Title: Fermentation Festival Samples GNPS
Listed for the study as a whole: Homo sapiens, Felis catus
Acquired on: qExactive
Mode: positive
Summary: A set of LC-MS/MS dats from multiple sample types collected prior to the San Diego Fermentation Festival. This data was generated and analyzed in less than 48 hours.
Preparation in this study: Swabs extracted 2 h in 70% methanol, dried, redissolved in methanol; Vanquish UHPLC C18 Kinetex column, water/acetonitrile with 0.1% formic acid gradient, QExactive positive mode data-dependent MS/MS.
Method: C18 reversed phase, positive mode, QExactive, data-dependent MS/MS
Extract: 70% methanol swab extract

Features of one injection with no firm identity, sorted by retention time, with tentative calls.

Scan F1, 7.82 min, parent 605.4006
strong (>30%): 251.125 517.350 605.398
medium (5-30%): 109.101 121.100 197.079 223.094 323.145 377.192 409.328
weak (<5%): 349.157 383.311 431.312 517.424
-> Low-mass fragments fit 109.101 C8H13+.

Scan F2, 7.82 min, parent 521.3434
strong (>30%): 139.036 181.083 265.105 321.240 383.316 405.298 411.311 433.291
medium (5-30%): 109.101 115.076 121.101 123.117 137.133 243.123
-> Low-mass fragments fit 137.133 C10H17+, 123.117 C9H15+, 115.076 C6H11O2+, 109.101 C8H13+.

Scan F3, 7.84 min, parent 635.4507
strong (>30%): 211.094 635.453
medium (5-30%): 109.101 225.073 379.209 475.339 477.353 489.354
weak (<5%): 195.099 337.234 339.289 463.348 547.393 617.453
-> Low-mass fragments fit 109.101 C8H13+.

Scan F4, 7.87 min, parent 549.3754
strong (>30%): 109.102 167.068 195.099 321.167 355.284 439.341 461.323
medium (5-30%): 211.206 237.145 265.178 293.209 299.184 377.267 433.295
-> Low-mass fragments fit 109.102 C8H13+.

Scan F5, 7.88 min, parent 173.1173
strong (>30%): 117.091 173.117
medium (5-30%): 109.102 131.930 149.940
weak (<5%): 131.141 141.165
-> Low-mass fragments fit 117.091 C6H13O2+, 109.102 C8H13+.

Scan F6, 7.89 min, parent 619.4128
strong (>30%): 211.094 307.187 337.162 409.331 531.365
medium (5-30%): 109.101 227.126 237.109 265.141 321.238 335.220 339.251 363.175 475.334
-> Low-mass fragments fit 109.101 C8H13+.

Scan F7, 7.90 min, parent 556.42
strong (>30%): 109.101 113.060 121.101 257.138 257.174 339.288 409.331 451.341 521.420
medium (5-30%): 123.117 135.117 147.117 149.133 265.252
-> Low-mass fragments fit 149.133 C11H17+, 147.117 C11H15+, 135.117 C10H15+, 123.117 C9H15+, 113.060 C6H9O2+, 109.101 C8H13+.

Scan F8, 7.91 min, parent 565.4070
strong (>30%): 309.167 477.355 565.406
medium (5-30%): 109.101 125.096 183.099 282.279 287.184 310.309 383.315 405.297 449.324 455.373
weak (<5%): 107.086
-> Low-mass fragments fit 125.096 C8H13O+, 109.101 C8H13+, 107.086 C8H11+.

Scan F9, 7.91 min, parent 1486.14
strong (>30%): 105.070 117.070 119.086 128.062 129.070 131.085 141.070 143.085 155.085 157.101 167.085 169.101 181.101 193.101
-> Low-mass fragments fit 169.101 C13H13+, 157.101 C12H13+, 155.085 C12H11+, 143.085 C11H11+, 141.070 C11H9+, 131.085 C10H11+, 129.070 C10H9+, 119.086 C9H11+, 117.070 C9H9+, 105.070 C8H9+.

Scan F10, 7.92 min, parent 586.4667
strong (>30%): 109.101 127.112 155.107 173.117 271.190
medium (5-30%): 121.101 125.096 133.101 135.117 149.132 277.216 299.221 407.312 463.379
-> Low-mass fragments fit 173.117 C9H17O3+, 155.107 C9H15O2+, 149.132 C11H17+, 135.117 C10H15+, 133.101 C10H13+, 127.112 C8H15O+, 125.096 C8H13O+, 109.101 C8H13+.

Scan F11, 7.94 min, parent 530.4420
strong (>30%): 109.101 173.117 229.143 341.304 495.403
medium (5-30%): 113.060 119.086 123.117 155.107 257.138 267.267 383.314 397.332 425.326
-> Low-mass fragments fit 173.117 C9H17O3+, 155.107 C9H15O2+, 123.117 C9H15+, 119.086 C9H11+, 113.060 C6H9O2+, 109.101 C8H13+.

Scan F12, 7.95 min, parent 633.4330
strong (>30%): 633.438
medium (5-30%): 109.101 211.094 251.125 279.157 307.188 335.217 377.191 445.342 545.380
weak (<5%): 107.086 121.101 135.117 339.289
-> Low-mass fragments fit 135.117 C10H15+, 109.101 C8H13+, 107.086 C8H11+.

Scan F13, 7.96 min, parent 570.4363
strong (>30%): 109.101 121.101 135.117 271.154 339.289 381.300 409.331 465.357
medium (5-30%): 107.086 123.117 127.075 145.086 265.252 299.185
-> Low-mass fragments fit 145.086 C7H13O3+, 135.117 C10H15+, 127.075 C7H11O2+, 123.117 C9H15+, 109.101 C8H13+, 107.086 C8H11+.

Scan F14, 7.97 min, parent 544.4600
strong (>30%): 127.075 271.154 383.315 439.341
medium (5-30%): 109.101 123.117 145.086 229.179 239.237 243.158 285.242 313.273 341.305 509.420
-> Low-mass fragments fit 145.086 C7H13O3+, 127.075 C7H11O2+, 123.117 C9H15+, 109.101 C8H13+.

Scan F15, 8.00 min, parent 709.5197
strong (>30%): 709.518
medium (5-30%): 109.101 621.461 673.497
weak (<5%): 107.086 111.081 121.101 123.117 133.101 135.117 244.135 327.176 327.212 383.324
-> Low-mass fragments fit 135.117 C10H15+, 133.101 C10H13+, 123.117 C9H15+, 111.081 C7H11O+, 109.101 C8H13+, 107.086 C8H11+.

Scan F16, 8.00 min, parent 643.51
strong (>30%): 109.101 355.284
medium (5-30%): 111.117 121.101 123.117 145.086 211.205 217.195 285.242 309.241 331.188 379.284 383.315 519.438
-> Low-mass fragments fit 145.086 C7H13O3+, 123.117 C9H15+, 111.117 C8H15+, 109.101 C8H13+.

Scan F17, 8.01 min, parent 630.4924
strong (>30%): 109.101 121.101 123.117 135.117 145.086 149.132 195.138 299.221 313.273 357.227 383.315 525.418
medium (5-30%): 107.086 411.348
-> Low-mass fragments fit 149.132 C11H17+, 145.086 C7H13O3+, 135.117 C10H15+, 123.117 C9H15+, 109.101 C8H13+, 107.086 C8H11+.

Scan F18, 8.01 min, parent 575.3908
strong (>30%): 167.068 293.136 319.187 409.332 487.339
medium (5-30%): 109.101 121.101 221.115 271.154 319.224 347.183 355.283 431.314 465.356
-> Low-mass fragments fit 109.101 C8H13+.

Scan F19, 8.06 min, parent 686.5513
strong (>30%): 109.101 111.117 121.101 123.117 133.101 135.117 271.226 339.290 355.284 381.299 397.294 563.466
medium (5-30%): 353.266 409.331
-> Low-mass fragments fit 135.117 C10H15+, 133.101 C10H13+, 123.117 C9H15+, 111.117 C8H15+, 109.101 C8H13+.

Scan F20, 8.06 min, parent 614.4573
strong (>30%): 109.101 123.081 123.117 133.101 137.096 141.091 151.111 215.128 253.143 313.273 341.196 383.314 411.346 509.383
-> Low-mass fragments fit 151.111 C10H15O+, 141.091 C8H13O2+, 137.096 C9H13O+, 133.101 C10H13+, 123.117 C9H15+, 123.081 C8H11O+, 109.101 C8H13+.

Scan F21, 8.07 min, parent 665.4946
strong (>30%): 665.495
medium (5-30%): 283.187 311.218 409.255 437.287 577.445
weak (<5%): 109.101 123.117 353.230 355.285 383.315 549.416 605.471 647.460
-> Low-mass fragments fit 123.117 C9H15+, 109.101 C8H13+.

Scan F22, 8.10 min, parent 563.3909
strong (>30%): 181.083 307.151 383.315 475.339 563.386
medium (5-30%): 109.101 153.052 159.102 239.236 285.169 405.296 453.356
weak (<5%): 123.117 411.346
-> Low-mass fragments fit 159.102 C8H15O3+, 123.117 C9H15+, 109.101 C8H13+.

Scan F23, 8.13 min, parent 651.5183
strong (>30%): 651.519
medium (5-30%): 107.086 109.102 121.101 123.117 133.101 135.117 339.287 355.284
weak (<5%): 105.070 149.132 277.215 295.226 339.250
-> Low-mass fragments fit 149.132 C11H17+, 135.117 C10H15+, 133.101 C10H13+, 123.117 C9H15+, 109.102 C8H13+, 107.086 C8H11+, 105.070 C8H9+.

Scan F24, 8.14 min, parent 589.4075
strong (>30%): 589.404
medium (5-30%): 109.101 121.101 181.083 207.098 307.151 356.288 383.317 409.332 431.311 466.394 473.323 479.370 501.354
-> Low-mass fragments fit 109.101 C8H13+.

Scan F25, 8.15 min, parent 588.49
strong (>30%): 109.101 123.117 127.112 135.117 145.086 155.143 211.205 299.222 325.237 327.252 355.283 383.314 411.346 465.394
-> Low-mass fragments fit 155.143 C10H19O+, 145.086 C7H13O3+, 135.117 C10H15+, 127.112 C8H15O+, 123.117 C9H15+, 109.101 C8H13+.

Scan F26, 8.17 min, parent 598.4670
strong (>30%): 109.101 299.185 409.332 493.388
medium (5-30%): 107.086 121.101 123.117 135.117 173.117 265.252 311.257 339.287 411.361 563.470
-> Low-mass fragments fit 173.117 C9H17O3+, 135.117 C10H15+, 123.117 C9H15+, 109.101 C8H13+.

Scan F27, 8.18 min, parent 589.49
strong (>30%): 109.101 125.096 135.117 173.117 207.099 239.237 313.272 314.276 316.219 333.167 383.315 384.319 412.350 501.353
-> Low-mass fragments fit 173.117 C9H17O3+, 135.117 C10H15+, 125.096 C8H13O+, 109.101 C8H13+.

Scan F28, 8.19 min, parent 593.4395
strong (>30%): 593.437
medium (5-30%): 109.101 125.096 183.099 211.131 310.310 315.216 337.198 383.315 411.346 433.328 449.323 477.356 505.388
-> Low-mass fragments fit 125.096 C8H13O+, 109.101 C8H13+.

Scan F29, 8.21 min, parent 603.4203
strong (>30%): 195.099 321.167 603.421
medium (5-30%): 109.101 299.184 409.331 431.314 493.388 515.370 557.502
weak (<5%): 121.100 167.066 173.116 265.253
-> Low-mass fragments fit 109.101 C8H13+.
